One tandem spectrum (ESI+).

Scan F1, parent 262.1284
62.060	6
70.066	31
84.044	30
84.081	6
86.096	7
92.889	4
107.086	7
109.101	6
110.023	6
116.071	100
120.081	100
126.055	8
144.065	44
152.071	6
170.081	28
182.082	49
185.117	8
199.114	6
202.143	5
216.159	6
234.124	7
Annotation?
Best ion formula, uncertain: C11H20NO6+. Another ion of the same compound would help confirm this. It comes off at 2.3 min.
Fragment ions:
  185.117: C10H17O3+
  182.082: C9H12NO3+
  170.081: C8H12NO3+
  152.071: C8H10NO2+
  144.065: C6H10NO3+
  126.055: C6H8NO2+
  120.081: C8H10N+
  116.071: C5H10NO2+
  110.023: C5H4NO2+
  109.101: C8H13+
  107.086: C8H11+
  86.096: C5H12N+
  84.081: C5H10N+
  84.044: C4H6NO+
  70.066: C4H8N+
  62.060: C2H8NO+

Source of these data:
Source: Mus musculus
Mass spectrometer: Q Exactive
Preparation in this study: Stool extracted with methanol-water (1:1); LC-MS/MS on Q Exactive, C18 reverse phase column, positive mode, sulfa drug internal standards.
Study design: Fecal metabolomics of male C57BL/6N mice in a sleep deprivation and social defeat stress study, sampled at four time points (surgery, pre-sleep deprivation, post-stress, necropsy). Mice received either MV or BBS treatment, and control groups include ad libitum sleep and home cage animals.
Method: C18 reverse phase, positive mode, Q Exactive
Latitude and longitude as deposited: 42.06 N, 87.67 W
Time: post stress
Strain: C57BL/6N
Sleep: ad libitum
Material: stool
Extract: methanol-water (1:1)
Treatment: BBS (control)
Project: ONR Primary - Stool
Keywords: sleep, GNPS, ONR, Stool, Metabolomics
